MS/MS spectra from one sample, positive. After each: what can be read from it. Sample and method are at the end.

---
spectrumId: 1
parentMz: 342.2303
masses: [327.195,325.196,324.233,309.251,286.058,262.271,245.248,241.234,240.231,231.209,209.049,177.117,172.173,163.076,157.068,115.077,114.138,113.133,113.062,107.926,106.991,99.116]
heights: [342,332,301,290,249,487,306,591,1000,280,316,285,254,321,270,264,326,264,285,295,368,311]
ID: Precursor loses SO3 to 262.271. Low-mass fragments fit 113.133 C8H17+, 99.116 C7H15+. Elutes at 5.8 min.

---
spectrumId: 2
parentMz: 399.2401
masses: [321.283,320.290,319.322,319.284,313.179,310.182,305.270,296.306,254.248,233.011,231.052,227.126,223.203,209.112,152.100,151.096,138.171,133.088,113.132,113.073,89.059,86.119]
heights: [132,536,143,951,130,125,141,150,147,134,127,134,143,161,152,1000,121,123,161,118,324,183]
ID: [M+H]+ of C18H38O7S; a weak lead is 2-[2-(2-dodecoxyethoxy)ethoxy]ethyl hydrogen sulfate, CCCCCCCCCCCCOCCOCCOCCOS(=O)(=O)O or something close to it. Elutes at 5.8 min.

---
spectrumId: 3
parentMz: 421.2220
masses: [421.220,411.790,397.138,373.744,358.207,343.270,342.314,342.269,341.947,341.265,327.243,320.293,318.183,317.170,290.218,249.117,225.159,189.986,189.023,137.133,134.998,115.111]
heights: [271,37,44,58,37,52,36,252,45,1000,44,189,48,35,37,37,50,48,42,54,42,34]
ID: Tentative composition C18H38NaO7S+. Elutes at 5.8 min.
Assigned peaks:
137.133: C10H17+
189.023: C7H9O4S+
341.265: C18H38NaO4+ (SO3 lost)
421.220: precursor
Structure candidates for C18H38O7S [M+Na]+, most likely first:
2-[2-(2-dodecoxyethoxy)ethoxy]ethyl hydrogen sulfate, CCCCCCCCCCCCOCCOCCOCCOS(=O)(=O)O: 0.38
none of these: 0.62

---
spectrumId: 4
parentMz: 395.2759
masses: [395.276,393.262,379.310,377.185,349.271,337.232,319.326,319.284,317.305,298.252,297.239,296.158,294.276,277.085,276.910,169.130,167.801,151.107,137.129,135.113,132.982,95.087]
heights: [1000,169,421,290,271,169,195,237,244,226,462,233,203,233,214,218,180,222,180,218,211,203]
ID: Tentative composition C21H40NaO5+. Another ion of the same compound would help confirm this. Elutes at 5.8 min.

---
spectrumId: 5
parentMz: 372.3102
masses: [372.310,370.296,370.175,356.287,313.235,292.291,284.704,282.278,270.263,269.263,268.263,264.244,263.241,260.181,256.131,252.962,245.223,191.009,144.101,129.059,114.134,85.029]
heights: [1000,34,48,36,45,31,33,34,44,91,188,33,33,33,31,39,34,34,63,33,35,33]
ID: Tentative composition C21H42NO4+. This scan alone may not settle the call. Elutes at 5.8 min.

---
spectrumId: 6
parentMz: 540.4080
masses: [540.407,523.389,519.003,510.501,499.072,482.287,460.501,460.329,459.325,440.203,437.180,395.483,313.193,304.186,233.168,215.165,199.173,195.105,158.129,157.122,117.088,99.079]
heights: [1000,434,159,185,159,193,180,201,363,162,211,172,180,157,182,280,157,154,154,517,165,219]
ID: Ion formula C27H58NO9+; adduct and structure open. This scan alone may not settle the call. Much of the strong signal is not assigned to this ion. Elutes at 5.8 min.

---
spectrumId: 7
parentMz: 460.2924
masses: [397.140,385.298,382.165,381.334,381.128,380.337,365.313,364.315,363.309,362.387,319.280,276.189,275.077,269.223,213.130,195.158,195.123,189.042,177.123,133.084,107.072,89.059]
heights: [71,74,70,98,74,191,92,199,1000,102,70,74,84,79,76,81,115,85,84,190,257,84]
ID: Precursor loses SO3 to 380.337. Low-mass fragments fit 89.059 C4H9O2+. Elutes at 5.8 min.

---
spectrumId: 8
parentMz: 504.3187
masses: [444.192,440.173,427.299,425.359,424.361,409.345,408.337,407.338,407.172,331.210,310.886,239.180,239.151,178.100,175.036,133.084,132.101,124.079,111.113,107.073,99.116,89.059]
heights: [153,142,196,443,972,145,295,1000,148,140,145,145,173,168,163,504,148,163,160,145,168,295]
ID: Tentative composition C22H50NO9S+. This scan alone may not settle the call. Elutes at 5.9 min.

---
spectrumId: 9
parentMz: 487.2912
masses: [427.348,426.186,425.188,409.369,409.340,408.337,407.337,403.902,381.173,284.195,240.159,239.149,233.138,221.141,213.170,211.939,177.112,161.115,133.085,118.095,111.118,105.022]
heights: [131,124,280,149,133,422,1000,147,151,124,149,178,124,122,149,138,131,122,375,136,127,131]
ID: Precursor loses SO3 to 407.337. Low-mass fragments fit 111.118 C8H15+. Elutes at 5.9 min.

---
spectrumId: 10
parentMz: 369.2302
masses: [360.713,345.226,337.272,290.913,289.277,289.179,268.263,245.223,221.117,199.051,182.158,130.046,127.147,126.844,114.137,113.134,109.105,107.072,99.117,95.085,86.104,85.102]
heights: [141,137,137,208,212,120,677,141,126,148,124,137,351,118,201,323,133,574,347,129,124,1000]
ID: Low-mass fragments fit 127.147 C9H19+, 99.117 C7H15+, 85.102 C6H13+. Elutes at 5.9 min.

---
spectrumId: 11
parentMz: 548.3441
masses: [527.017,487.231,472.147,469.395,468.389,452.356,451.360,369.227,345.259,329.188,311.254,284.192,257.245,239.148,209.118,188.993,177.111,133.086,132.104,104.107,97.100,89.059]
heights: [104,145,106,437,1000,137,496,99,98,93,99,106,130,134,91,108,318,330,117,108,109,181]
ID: Tentative composition C24H54NO10S+. This scan alone may not settle the call. Elutes at 5.9 min.
Assigned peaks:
89.059: C4H9O2+
97.100: C7H13+
133.086: C6H13O3+
177.111: C8H17O4+
209.118: C12H17O3+
239.148: C10H23O6+
257.245: C16H33O2+
369.227: C17H37O6S+
451.360: C24H51O7+ (H3NO3S lost)
452.356: C23H50NO7+ (CH4O3S lost)

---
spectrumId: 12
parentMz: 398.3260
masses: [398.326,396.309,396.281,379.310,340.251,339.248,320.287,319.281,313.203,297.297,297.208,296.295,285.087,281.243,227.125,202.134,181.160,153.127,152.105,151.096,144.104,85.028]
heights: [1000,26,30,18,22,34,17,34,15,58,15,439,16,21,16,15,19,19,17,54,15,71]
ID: Tentative composition C23H44NO4+. This scan alone may not settle the call. Elutes at 5.9 min.
Assigned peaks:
85.028: C4H5O2+
151.096: C6H15O4+
153.127: C10H17O+
296.295: C19H38NO+
319.281: C18H39O4+ (C5H5N lost)
340.251: C19H34NO4+ (C4H10 lost)
398.326: precursor

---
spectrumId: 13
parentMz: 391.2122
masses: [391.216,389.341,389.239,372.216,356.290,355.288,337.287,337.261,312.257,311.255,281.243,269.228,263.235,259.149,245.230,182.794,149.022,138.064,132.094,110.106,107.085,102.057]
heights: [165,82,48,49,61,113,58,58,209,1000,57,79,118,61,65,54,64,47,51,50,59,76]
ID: Tentative composition C17H36NaO6S+. This scan alone may not settle the call. Elutes at 6.0 min.
Assigned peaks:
107.085: C8H11+
245.230: C15H33S+
263.235: C16H32NaO+
281.243: C16H34NaO2+
311.255: C17H36NaO3+ (SO3 lost)
391.216: precursor
Structure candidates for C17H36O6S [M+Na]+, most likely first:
2-(2-tridecoxyethoxy)ethyl hydrogen sulfate, CCCCCCCCCCCCCOCCOCCOS(=O)(=O)O: 0.26
none of these: 0.74

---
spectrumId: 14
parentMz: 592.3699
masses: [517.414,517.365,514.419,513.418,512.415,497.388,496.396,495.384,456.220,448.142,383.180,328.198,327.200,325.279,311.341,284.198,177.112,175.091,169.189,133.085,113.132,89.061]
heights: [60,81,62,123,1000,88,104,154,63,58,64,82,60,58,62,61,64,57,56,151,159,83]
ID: Tentative composition C26H58NO11S+. This scan alone may not settle the call. Elutes at 6.0 min.

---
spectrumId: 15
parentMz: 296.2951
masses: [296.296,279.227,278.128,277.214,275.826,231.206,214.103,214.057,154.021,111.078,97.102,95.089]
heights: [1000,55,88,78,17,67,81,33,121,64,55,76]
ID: Tentative composition C19H38NO+. This scan alone may not settle the call. Elutes at 6.0 min.

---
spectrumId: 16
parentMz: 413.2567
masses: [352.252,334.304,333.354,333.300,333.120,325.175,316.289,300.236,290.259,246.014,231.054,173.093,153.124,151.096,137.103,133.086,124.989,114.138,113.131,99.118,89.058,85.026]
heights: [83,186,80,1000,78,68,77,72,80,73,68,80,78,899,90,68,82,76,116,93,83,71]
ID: [M+H]+ of C19H40O7S; probably 2-[2-(2-tridecoxyethoxy)ethoxy]ethyl hydrogen sulfate, CCCCCCCCCCCCCOCCOCCOCCOS(=O)(=O)O or a near isomer. Elutes at 6.0 min.
Assigned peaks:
113.131: C8H17+
133.086: C6H13O3+
151.096: C6H15O4+
231.054: C6H15O7S+
333.300: C19H41O4+ (SO3 lost)
Structure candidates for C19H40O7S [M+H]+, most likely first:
2-[2-(2-tridecoxyethoxy)ethoxy]ethyl hydrogen sulfate, CCCCCCCCCCCCCOCCOCCOCCOS(=O)(=O)O: 0.72
none of these: 0.28

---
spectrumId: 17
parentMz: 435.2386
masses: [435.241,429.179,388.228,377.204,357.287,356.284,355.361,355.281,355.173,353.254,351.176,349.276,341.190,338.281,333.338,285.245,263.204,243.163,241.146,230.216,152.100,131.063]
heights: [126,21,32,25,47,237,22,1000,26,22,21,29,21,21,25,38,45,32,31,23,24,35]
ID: Ion C19H40NaO7S+, likely [M+Na]+ of C19H40O7S; structure open. Class: Organic sulfuric acids and derivatives. Elutes at 6.0 min.
Assigned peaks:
263.204: C14H31O2S+
355.281: C19H40NaO4+ (SO3 lost)
435.241: precursor
Structure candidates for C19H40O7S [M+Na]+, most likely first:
2-[2-(2-tridecoxyethoxy)ethoxy]ethyl hydrogen sulfate, CCCCCCCCCCCCCOCCOCCOCCOS(=O)(=O)O: 0.40
none of these: 0.60

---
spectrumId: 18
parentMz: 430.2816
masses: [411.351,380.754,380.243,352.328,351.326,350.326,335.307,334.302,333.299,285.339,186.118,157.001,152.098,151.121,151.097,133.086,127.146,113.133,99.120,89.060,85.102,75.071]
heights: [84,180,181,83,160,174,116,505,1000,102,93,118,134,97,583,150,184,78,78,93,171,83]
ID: [M+NH4]+ of C19H40O7S; a weak lead is 2-[2-(2-tridecoxyethoxy)ethoxy]ethyl hydrogen sulfate, CCCCCCCCCCCCCOCCOCCOCCOS(=O)(=O)O or something close to it. Class: Organic sulfuric acids and derivatives. This scan alone may not settle the call. Elutes at 6.0 min.
Assigned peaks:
85.102: C6H13+
89.060: C4H9O2+
113.133: C8H17+
133.086: C6H13O3+
151.097: C6H15O4+
333.299: C19H41O4+ (H3NO3S lost)
380.243: C18H38NO5S+ (CH6O2 lost)
Structure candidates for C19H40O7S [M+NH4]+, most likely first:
2-[2-(2-tridecoxyethoxy)ethoxy]ethyl hydrogen sulfate, CCCCCCCCCCCCCOCCOCCOCCOS(=O)(=O)O: 0.60
none of these: 0.40

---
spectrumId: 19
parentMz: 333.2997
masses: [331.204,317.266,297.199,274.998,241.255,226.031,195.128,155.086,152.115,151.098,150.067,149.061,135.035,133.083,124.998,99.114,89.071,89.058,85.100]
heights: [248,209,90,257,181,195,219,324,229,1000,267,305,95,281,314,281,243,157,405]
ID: Ion C19H41O4+, likely [M+H]+ of C19H40O4; structure open. Much of the strong signal is not assigned to this ion. Elutes at 6.1 min.

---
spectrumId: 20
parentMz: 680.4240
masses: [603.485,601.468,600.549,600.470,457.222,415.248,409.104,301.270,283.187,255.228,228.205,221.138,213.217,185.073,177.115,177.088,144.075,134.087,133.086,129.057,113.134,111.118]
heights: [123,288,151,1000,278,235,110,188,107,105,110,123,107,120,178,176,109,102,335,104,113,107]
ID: Precursor loses SO3 to 600.470. Low-mass fragments fit 111.118 C8H15+. Elutes at 6.1 min.

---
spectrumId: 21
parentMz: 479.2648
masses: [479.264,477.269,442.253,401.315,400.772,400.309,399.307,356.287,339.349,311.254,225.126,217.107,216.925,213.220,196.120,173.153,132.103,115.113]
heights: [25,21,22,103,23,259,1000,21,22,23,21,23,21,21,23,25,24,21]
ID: [M+Na]+ of C21H44O8S; probably CCCCCCCCCCCCCOCCOCCOCCOCCOS(=O)(=O)O or a near isomer. Elutes at 6.1 min.
Assigned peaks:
399.307: C21H44NaO5+ (SO3 lost)
479.264: precursor
Structure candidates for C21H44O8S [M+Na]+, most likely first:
CCCCCCCCCCCCCOCCOCCOCCOCCOS(=O)(=O)O: 0.74
none of these: 0.26

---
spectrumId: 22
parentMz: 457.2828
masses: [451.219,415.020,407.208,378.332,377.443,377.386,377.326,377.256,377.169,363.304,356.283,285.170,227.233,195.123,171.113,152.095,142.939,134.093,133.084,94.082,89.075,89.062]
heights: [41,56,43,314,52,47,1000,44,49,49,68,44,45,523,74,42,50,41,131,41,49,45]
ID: [M+H]+ of C21H44O8S; probably CCCCCCCCCCCCCOCCOCCOCCOCCOS(=O)(=O)O or a near isomer. Another ion of the same compound would help confirm this. Elutes at 6.1 min.
Assigned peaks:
195.123: C8H19O5+
377.256: C19H37O7+ (C2H8OS lost)
377.326: C21H45O5+ (SO3 lost)

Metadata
Organism or sample type: Homo sapiens
MS platform: maXis
Clinical group: healthy
Method: C18 positive ESI, maXis Q-TOF
Treatment: common beauty products applied
Material: skin swab, Armpit
Time: week 4
Title: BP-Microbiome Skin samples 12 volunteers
